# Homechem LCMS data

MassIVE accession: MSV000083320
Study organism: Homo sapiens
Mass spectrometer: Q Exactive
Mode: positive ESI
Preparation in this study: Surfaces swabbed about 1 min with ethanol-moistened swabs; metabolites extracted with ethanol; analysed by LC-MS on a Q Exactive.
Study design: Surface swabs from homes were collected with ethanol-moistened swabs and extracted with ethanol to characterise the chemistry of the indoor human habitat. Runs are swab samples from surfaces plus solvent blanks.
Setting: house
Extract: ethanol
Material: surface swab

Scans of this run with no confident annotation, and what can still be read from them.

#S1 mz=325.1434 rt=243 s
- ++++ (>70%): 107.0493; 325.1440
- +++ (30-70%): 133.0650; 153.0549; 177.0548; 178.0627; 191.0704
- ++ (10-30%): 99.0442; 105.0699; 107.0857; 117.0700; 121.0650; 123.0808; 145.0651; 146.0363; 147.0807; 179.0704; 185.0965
Ion formula C20H21O4+; adduct and structure open. This scan alone may not settle the call.
Fragment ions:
99.0442 = C5H7O2+
105.0699 = C8H9+
107.0493 = C7H7O+
107.0857 = C8H11+
117.0700 = C9H9+
121.0650 = C8H9O+
123.0808 = C8H11O+
133.0650 = C9H9O+
145.0651 = C10H9O+
146.0363 = C9H6O2+•
147.0807 = C10H11O+
153.0549 = C8H9O3+
177.0548 = C10H9O3+
178.0627 = C10H10O3+•
179.0704 = C10H11O3+
185.0965 = C13H13O+
191.0704 = C11H11O3+
325.1440 = C20H21O4+ precursor

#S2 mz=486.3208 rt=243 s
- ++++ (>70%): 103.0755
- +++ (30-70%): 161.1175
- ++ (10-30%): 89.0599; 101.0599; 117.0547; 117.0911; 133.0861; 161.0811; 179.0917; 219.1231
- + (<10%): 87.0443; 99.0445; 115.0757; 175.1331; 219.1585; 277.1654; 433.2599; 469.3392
Small ions: 161.1175 C8H17O3+, 161.0811 C7H13O4+, 133.0861 C6H13O3+, 117.0911 C6H13O2+, 117.0547 C5H9O3+, 103.0755 C5H11O2+, 101.0599 C5H9O2+, 89.0599 C4H9O2+, 87.0443 C4H7O2+. Formula: undetermined. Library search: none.

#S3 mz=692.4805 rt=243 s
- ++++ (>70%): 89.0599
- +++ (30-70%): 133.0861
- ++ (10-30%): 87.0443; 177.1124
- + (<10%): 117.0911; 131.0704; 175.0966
Tentative composition C32H70NO14+. Likely class: Organooxygen compounds.
Fragment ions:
87.0443 = C4H7O2+
89.0599 = C4H9O2+
117.0911 = C6H13O2+
131.0704 = C6H11O3+
133.0861 = C6H13O3+
177.1124 = C8H17O4+
Structure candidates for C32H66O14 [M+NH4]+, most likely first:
0.10 CC(CO)OCC(C)OCC(C)OCC(C)OCC(C)OCC(C)OCCOCCOCCOCCOCCOCCOCCO (in silico)
0.90 other

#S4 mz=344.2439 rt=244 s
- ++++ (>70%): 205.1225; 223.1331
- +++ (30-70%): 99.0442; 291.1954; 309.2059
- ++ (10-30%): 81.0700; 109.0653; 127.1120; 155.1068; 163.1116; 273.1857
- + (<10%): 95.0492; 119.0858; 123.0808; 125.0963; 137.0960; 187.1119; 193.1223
Likely formula C18H30O5 ([M+NH4]+, ion C18H34NO5+).
Fragment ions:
81.0700 = C6H9+
95.0492 = C6H7O+
99.0442 = C5H7O2+
109.0653 = C7H9O+
119.0858 = C9H11+
123.0808 = C8H11O+
125.0963 = C8H13O+
127.1120 = C8H15O+
137.0960 = C9H13O+
155.1068 = C9H15O2+
163.1116 = C11H15O+
187.1119 = C13H15O+
273.1857 = C18H25O2+ (loss of H9NO3)
291.1954 = C18H27O3+ (loss of 2 H2O + NH3)
309.2059 = C18H29O4+ (loss of H2O + NH3)

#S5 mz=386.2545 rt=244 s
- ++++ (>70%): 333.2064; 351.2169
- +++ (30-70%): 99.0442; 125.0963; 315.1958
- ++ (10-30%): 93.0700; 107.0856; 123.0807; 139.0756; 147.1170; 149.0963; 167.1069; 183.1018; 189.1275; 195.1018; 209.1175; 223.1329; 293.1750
Tentative composition C20H36NO6+.
Fragment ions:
93.0700 = C7H9+
99.0442 = C5H7O2+
107.0856 = C8H11+
123.0807 = C8H11O+
125.0963 = C8H13O+
139.0756 = C8H11O2+
147.1170 = C11H15+
149.0963 = C10H13O+
167.1069 = C10H15O2+
183.1018 = C10H15O3+
189.1275 = C13H17O+
195.1018 = C11H15O3+
209.1175 = C12H17O3+
223.1329 = C13H19O3+
293.1750 = C17H25O4+ (loss of C3H11NO2)
315.1958 = C20H27O3+ (loss of H9NO3)
333.2064 = C20H29O4+ (loss of 2 H2O + NH3)
351.2169 = C20H31O5+ (loss of H2O + NH3)

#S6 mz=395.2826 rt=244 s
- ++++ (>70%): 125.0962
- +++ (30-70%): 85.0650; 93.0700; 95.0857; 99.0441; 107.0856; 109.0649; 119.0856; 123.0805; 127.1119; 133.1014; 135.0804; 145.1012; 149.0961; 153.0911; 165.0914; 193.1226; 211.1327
Tentative composition C23H39O5+.
Fragment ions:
85.0650 = C5H9O+
93.0700 = C7H9+
95.0857 = C7H11+
99.0441 = C5H7O2+
107.0856 = C8H11+
109.0649 = C7H9O+
119.0856 = C9H11+
123.0805 = C8H11O+
125.0962 = C8H13O+
127.1119 = C8H15O+
133.1014 = C10H13+
135.0804 = C9H11O+
145.1012 = C11H13+
149.0961 = C10H13O+
153.0911 = C9H13O2+
165.0914 = C10H13O2+
193.1226 = C12H17O2+
211.1327 = C12H19O3+

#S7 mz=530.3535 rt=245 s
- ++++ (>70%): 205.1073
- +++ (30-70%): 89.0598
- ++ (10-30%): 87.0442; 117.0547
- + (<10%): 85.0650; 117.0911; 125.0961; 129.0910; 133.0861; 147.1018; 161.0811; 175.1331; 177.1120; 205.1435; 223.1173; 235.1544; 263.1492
Likely formula C24H48O11 ([M+NH4]+, ion C24H52NO11+).
Fragment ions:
87.0442 = C4H7O2+
89.0598 = C4H9O2+
117.0547 = C5H9O3+
117.0911 = C6H13O2+
125.0961 = C8H13O+
133.0861 = C6H13O3+
147.1018 = C7H15O3+
161.0811 = C7H13O4+
177.1120 = C8H17O4+
205.1073 = C9H17O5+
205.1435 = C10H21O4+
223.1173 = C9H19O6+
235.1544 = C11H23O5+

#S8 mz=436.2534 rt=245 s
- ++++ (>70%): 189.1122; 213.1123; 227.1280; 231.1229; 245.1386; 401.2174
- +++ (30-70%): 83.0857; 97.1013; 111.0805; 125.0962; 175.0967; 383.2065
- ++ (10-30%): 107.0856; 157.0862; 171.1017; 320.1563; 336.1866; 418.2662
Tentative composition C20H38NO9+.
Fragment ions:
83.0857 = C6H11+
97.1013 = C7H13+
107.0856 = C8H11+
111.0805 = C7H11O+
125.0962 = C8H13O+
157.0862 = C8H13O3+
171.1017 = C9H15O3+
175.0967 = C8H15O4+
189.1122 = C9H17O4+
213.1123 = C11H17O4+
227.1280 = C12H19O4+
231.1229 = C11H19O5+
245.1386 = C12H21O5+
383.2065 = C20H31O7+ (loss of 2 H2O + NH3)
401.2174 = C20H33O8+ (loss of H2O + NH3)

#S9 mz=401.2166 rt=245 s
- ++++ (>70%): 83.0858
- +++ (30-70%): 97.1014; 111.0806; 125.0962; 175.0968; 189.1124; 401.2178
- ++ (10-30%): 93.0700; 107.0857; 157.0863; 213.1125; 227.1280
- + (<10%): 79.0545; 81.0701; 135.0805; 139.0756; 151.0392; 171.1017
Tentative composition C20H33O8+.
Fragment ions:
79.0545 = C6H7+
81.0701 = C6H9+
83.0858 = C6H11+
93.0700 = C7H9+
97.1014 = C7H13+
107.0857 = C8H11+
111.0806 = C7H11O+
125.0962 = C8H13O+
135.0805 = C9H11O+
139.0756 = C8H11O2+
151.0392 = C8H7O3+
157.0863 = C8H13O3+
171.1017 = C9H15O3+
175.0968 = C8H15O4+
189.1124 = C9H17O4+
213.1125 = C11H17O4+
227.1280 = C12H19O4+
401.2178 = C20H33O8+ precursor

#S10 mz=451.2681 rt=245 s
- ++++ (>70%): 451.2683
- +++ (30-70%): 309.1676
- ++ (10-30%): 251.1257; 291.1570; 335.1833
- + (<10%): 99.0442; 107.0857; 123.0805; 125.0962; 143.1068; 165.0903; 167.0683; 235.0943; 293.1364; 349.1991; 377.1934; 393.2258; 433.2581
Tentative composition C23H40NaO7+. The call may need more than this one scan.
Fragment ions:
99.0442 = C5H7O2+
107.0857 = C8H11+
123.0805 = C8H11O+
125.0962 = C8H13O+
143.1068 = C8H15O2+
165.0903 = C10H13O2+
167.0683 = C7H12NaO3+
235.0943 = C11H16NaO4+
251.1257 = C12H20NaO4+
291.1570 = C15H24NaO4+
293.1364 = C14H22NaO5+
309.1676 = C15H26NaO5+
335.1833 = C17H28NaO5+
349.1991 = C18H30NaO5+
377.1934 = C19H30NaO6+ (loss of C4H10O)
393.2258 = C20H34NaO6+ (loss of C3H6O)
451.2683 = C23H40NaO7+ precursor

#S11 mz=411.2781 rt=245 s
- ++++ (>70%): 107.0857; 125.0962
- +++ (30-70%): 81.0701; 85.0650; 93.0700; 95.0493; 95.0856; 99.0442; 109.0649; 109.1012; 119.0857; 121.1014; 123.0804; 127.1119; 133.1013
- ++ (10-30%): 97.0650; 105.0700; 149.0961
Small ions: 149.0961 C10H13O+, 133.1013 C10H13+, 127.1119 C8H15O+, 125.0962 C8H13O+, 123.0804 C8H11O+, 121.1014 C9H13+, 119.0857 C9H11+, 109.1012 C8H13+, 109.0649 C7H9O+, 107.0857 C8H11+, 105.0700 C8H9+, 99.0442 C5H7O2+, 97.0650 C6H9O+, 95.0856 C7H11+, 95.0493 C6H7O+, 93.0700 C7H9+, 85.0650 C5H9O+, 81.0701 C6H9+. Ranked ion formulas (unconfirmed): C20H43O6S+, score 0.12. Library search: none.

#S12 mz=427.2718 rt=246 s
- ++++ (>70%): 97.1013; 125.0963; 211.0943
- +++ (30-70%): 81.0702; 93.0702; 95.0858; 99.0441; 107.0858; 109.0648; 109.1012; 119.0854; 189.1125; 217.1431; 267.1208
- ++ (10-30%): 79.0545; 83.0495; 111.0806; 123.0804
Small ions: 125.0963 C8H13O+, 123.0804 C8H11O+, 119.0854 C9H11+, 111.0806 C7H11O+, 109.1012 C8H13+, 109.0648 C7H9O+, 107.0858 C8H11+, 99.0441 C5H7O2+, 97.1013 C7H13+, 95.0858 C7H11+, 93.0702 C7H9+, 83.0495 C5H7O+, 81.0702 C6H9+, 79.0545 C6H7+. Formula: undetermined. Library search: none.

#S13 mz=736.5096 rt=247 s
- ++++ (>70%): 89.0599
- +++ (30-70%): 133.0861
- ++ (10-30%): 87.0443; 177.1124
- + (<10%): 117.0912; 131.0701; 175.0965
Small ions: 133.0861 C6H13O3+, 131.0701 C6H11O3+, 117.0912 C6H13O2+, 89.0599 C4H9O2+, 87.0443 C4H7O2+. Possible markers: 133.0861 (polyethylene glycol unit), 89.0599 (polyethylene glycol unit). Ranked ion formulas (unconfirmed): C40H70N3O9+, score 0.18. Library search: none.

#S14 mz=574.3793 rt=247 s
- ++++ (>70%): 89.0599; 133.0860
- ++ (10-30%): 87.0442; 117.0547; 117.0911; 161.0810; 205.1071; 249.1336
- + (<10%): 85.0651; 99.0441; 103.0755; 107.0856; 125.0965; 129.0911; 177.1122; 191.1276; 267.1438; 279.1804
Likely formula C26H52O12 ([M+NH4]+, ion C26H56NO12+).
Fragment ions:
85.0651 = C5H9O+
87.0442 = C4H7O2+
89.0599 = C4H9O2+
99.0441 = C5H7O2+
103.0755 = C5H11O2+
107.0856 = C8H11+
117.0547 = C5H9O3+
117.0911 = C6H13O2+
125.0965 = C8H13O+
129.0911 = C7H13O2+
133.0860 = C6H13O3+
161.0810 = C7H13O4+
177.1122 = C8H17O4+
191.1276 = C9H19O4+
205.1071 = C9H17O5+
249.1336 = C11H21O6+
267.1438 = C11H23O7+
279.1804 = C13H27O6+

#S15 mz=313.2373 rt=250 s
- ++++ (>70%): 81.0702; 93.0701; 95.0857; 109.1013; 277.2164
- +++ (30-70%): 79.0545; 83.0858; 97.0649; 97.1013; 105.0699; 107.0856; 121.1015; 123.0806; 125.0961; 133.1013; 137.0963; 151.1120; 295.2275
Likely formula C18H32O4 ([M+H]+, ion C18H33O4+).
Fragment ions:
79.0545 = C6H7+
81.0702 = C6H9+
83.0858 = C6H11+
93.0701 = C7H9+
95.0857 = C7H11+
97.0649 = C6H9O+
97.1013 = C7H13+
105.0699 = C8H9+
107.0856 = C8H11+
109.1013 = C8H13+
121.1015 = C9H13+
123.0806 = C8H11O+
125.0961 = C8H13O+
133.1013 = C10H13+
137.0963 = C9H13O+
151.1120 = C10H15O+
277.2164 = C18H29O2+ (loss of 2 H2O)
295.2275 = C18H31O3+ (loss of H2O)

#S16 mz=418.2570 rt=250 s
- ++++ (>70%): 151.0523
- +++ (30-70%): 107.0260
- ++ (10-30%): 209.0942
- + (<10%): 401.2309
Ranked ion formulas (unconfirmed): C17H41NO8P+, score 0.15. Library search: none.

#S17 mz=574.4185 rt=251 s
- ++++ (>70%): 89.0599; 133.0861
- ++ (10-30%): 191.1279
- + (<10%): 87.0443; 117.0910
Likely formula C27H56O11 ([M+NH4]+, ion C27H60NO11+). Likely class: Organooxygen compounds.
Fragment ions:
87.0443 = C4H7O2+
89.0599 = C4H9O2+
133.0861 = C6H13O3+
191.1279 = C9H19O4+
Structure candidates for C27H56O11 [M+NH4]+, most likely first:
0.14 CC(CO)OCC(C)OCC(C)OCC(C)OCC(C)OCC(C)OCC(C)OCCOCCOCCO (in silico)
0.86 other

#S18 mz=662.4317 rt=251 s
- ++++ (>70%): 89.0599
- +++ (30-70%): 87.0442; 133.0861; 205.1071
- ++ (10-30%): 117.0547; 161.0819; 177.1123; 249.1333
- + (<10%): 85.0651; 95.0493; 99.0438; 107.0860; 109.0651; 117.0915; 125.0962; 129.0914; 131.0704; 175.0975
Likely formula C30H60O14 ([M+NH4]+, ion C30H64NO14+).
Fragment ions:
85.0651 = C5H9O+
87.0442 = C4H7O2+
89.0599 = C4H9O2+
95.0493 = C6H7O+
109.0651 = C7H9O+
117.0547 = C5H9O3+
117.0915 = C6H13O2+
125.0962 = C8H13O+
129.0914 = C7H13O2+
131.0704 = C6H11O3+
133.0861 = C6H13O3+
161.0819 = C7H13O4+
175.0975 = C8H15O4+
177.1123 = C8H17O4+
205.1071 = C9H17O5+
249.1333 = C11H21O6+

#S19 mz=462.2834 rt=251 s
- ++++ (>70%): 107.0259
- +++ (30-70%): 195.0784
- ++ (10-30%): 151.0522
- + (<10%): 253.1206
Ranked ion formulas (unconfirmed): C19H45NO9P+, score 0.16. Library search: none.

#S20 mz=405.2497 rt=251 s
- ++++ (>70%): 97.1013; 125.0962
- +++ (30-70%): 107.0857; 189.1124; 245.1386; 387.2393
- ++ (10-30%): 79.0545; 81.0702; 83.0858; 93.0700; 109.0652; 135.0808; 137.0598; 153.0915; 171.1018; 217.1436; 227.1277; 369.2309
Tentative composition C20H37O8+.
Fragment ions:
79.0545 = C6H7+
81.0702 = C6H9+
83.0858 = C6H11+
93.0700 = C7H9+
97.1013 = C7H13+
107.0857 = C8H11+
109.0652 = C7H9O+
125.0962 = C8H13O+
135.0808 = C9H11O+
137.0598 = C8H9O2+
153.0915 = C9H13O2+
171.1018 = C9H15O3+
189.1124 = C9H17O4+
217.1436 = C11H21O4+
227.1277 = C12H19O4+
245.1386 = C12H21O5+
387.2393 = C20H35O7+ (loss of H2O)

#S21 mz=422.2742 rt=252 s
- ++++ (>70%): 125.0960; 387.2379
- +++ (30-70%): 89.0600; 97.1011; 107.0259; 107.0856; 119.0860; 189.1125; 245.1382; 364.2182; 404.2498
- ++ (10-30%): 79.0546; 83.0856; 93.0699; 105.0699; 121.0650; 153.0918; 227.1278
Tentative composition C20H40NO8+.
Fragment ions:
79.0546 = C6H7+
83.0856 = C6H11+
89.0600 = C4H9O2+
93.0699 = C7H9+
97.1011 = C7H13+
105.0699 = C8H9+
107.0856 = C8H11+
119.0860 = C9H11+
121.0650 = C8H9O+
125.0960 = C8H13O+
153.0918 = C9H13O2+
189.1125 = C9H17O4+
227.1278 = C12H19O4+
245.1382 = C12H21O5+
387.2379 = C20H35O7+ (loss of H2O + NH3)

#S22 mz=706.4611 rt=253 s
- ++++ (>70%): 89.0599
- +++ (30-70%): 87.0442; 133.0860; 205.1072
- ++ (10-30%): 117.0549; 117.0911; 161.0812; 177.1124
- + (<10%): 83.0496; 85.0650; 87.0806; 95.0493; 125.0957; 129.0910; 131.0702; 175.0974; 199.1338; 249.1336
Small ions: 161.0812 C7H13O4+, 133.0860 C6H13O3+, 131.0702 C6H11O3+, 129.0910 C7H13O2+, 117.0911 C6H13O2+, 117.0549 C5H9O3+, 89.0599 C4H9O2+, 87.0442 C4H7O2+, 83.0496 C5H7O+. Possible markers: 133.0860 (polyethylene glycol unit), 89.0599 (polyethylene glycol unit). Formula: undetermined. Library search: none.

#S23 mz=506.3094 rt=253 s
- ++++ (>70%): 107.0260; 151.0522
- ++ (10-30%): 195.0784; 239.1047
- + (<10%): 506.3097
Ranked ion formulas (unconfirmed): C21H49NO10P+, score 0.19. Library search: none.

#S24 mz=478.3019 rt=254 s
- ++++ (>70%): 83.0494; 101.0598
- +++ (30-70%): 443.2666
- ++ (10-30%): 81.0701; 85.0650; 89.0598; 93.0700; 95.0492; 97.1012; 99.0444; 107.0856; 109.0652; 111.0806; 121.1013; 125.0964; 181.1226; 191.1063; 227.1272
Tentative composition C23H44NO9+.
Fragment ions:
81.0701 = C6H9+
83.0494 = C5H7O+
85.0650 = C5H9O+
89.0598 = C4H9O2+
93.0700 = C7H9+
95.0492 = C6H7O+
97.1012 = C7H13+
99.0444 = C5H7O2+
101.0598 = C5H9O2+
107.0856 = C8H11+
109.0652 = C7H9O+
111.0806 = C7H11O+
121.1013 = C9H13+
125.0964 = C8H13O+
181.1226 = C11H17O2+
191.1063 = C12H15O2+
227.1272 = C12H19O4+

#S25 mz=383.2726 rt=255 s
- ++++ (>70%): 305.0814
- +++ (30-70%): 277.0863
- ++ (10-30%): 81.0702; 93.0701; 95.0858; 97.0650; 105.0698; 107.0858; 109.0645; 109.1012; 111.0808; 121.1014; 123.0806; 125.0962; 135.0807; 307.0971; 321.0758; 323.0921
Small ions: 135.0807 C9H11O+, 125.0962 C8H13O+, 123.0806 C8H11O+, 121.1014 C9H13+, 111.0808 C7H11O+, 109.1012 C8H13+, 109.0645 C7H9O+, 107.0858 C8H11+, 105.0698 C8H9+, 97.0650 C6H9O+, 95.0858 C7H11+, 93.0701 C7H9+, 81.0702 C6H9+. Formula: undetermined. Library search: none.
